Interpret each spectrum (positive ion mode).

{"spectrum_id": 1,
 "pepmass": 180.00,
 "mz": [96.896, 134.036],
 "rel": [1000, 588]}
Likely inorganic or metal-containing ion. A better scan would help confirm this. Estimated probability 0.78. Elutes at 1007 s.

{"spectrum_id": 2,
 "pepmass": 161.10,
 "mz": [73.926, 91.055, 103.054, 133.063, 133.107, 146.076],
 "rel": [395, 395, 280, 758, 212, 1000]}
No confident match or formula. Elutes at 1014 s.

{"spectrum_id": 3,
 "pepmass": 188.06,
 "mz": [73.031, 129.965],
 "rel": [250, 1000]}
Likely inorganic or metal-containing ion. A better scan would help confirm this. Estimated probability 0.78. Elutes at 1016 s.

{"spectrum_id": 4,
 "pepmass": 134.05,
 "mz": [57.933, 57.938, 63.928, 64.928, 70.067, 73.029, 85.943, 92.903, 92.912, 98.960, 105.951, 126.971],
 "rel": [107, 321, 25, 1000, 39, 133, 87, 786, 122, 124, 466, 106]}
Likely inorganic or metal-containing ion. Estimated probability 0.80. Elutes at 1021 s.

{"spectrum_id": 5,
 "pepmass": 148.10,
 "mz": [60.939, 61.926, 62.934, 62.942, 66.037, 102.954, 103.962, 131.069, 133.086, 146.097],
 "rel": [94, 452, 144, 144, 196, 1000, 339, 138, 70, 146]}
Likely inorganic or metal-containing ion. Estimated probability 0.80. Elutes at 1024 s.

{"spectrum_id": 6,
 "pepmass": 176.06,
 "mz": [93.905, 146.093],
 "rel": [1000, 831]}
Likely inorganic or metal-containing ion. A better scan would help confirm this. Estimated probability 0.78. Elutes at 1029 s.

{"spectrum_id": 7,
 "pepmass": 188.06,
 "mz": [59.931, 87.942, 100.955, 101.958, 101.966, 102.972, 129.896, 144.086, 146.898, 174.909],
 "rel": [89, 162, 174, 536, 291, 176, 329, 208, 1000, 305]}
Likely inorganic or metal-containing ion. Estimated probability 0.80. Elutes at 1029 s.

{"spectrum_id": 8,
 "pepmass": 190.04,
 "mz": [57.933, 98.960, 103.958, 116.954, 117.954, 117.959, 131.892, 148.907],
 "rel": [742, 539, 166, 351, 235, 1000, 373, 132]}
Likely inorganic or metal-containing ion. A better scan would help confirm this. Estimated probability 0.78. Elutes at 1029 s.

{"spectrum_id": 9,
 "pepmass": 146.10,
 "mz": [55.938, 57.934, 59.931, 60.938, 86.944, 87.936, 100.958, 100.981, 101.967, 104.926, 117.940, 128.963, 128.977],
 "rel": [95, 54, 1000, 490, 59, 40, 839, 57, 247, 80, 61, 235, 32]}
Likely inorganic or metal-containing ion. Estimated probability 0.80. Elutes at 1029 s.

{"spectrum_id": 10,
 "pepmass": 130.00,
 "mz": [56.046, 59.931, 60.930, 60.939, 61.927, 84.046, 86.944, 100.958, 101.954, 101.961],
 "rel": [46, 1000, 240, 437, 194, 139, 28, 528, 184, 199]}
Likely inorganic or metal-containing ion. Estimated probability 0.80. Elutes at 1030 s.

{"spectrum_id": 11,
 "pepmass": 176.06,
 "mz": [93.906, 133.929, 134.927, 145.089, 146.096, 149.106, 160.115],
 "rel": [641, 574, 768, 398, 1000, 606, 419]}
Likely inorganic or metal-containing ion. A better scan would help confirm this. Estimated probability 0.78. Elutes at 1034 s.

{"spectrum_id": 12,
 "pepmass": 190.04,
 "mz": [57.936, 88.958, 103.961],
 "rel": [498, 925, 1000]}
Likely inorganic or metal-containing ion. A better scan would help confirm this. Estimated probability 0.78. Elutes at 1034 s.

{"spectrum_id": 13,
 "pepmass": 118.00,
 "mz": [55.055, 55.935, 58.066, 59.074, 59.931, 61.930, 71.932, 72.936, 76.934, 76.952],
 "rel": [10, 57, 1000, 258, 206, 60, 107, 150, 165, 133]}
Likely inorganic or metal-containing ion. A better scan would help confirm this. Estimated probability 0.78. Elutes at 1035 s.

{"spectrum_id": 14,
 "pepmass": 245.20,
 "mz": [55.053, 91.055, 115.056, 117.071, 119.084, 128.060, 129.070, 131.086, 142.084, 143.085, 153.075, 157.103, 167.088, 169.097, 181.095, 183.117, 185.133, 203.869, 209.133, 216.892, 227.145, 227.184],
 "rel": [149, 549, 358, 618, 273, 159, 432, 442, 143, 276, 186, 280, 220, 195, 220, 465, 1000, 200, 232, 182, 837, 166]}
Likely inorganic or metal-containing ion. A better scan would help confirm this. Estimated probability 0.78. Elutes at 1038 s.

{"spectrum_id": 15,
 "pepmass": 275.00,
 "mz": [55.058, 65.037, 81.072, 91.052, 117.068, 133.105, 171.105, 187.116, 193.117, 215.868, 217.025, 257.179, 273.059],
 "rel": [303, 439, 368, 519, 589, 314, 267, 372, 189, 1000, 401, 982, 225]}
Likely inorganic or metal-containing ion. A better scan would help confirm this. Estimated probability 0.78. Elutes at 1038 s.

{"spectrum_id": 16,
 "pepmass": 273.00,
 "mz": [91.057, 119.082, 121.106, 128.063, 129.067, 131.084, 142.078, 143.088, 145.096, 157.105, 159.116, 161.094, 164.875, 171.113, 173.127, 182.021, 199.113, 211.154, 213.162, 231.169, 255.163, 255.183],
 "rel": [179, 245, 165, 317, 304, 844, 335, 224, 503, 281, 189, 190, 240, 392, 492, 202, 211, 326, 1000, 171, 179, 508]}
Likely inorganic or metal-containing ion. A better scan would help confirm this. Estimated probability 0.78. Elutes at 1039 s.

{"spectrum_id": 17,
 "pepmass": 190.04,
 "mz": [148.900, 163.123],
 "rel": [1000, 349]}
Likely inorganic or metal-containing ion. A better scan would help confirm this. Estimated probability 0.78. Elutes at 1039 s.

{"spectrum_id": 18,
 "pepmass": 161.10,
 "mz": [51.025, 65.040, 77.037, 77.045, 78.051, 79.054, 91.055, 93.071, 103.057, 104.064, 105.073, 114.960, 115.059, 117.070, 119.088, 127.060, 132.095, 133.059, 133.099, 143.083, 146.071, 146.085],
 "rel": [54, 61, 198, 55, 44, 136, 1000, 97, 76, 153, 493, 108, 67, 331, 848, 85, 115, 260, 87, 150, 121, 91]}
No confident match or formula. Elutes at 1040 s.

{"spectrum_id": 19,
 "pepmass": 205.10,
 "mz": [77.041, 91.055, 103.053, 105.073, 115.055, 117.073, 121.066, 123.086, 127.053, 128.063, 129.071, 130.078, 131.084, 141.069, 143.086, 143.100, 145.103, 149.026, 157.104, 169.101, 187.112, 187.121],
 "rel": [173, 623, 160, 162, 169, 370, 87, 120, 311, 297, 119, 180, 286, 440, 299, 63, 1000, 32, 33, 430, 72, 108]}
By mass alone: 169.101 C13H13+, 115.055 C9H7+. Elutes at 1040 s.

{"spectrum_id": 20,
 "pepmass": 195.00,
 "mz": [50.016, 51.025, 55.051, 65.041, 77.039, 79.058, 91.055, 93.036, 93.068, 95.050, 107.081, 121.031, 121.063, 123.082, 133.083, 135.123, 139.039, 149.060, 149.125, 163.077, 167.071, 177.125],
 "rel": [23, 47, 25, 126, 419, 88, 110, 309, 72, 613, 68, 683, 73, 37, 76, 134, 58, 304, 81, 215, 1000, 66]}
No annotation. Elutes at 1041 s.

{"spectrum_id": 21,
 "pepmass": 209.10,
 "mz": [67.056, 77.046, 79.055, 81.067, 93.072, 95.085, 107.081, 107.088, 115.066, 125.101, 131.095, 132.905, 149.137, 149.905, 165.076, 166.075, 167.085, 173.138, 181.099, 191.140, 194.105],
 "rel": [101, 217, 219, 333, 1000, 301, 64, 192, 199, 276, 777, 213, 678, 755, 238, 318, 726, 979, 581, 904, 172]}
Likely inorganic or metal-containing ion. A better scan would help confirm this. Estimated probability 0.78. Elutes at 1041 s.

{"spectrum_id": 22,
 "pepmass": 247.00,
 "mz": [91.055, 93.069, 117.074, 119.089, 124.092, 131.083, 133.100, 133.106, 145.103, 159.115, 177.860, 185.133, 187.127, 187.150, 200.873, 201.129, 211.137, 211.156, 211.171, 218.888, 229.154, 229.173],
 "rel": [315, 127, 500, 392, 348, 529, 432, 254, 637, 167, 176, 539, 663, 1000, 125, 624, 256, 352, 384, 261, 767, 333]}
Likely inorganic or metal-containing ion. A better scan would help confirm this. Estimated probability 0.78. Elutes at 1041 s.

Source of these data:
Source: Mus musculus
MS platform: ABI Sciex 5600 TripleTOF
Sample metadata: treatment: none (chow diet); genotype: Ahr heterozygous (Ahr+/-); material: serum; chromatography: Reversed phase; ACQUITY UPLC BEH C18 (100 x 2.1mm,1.7um)
Title: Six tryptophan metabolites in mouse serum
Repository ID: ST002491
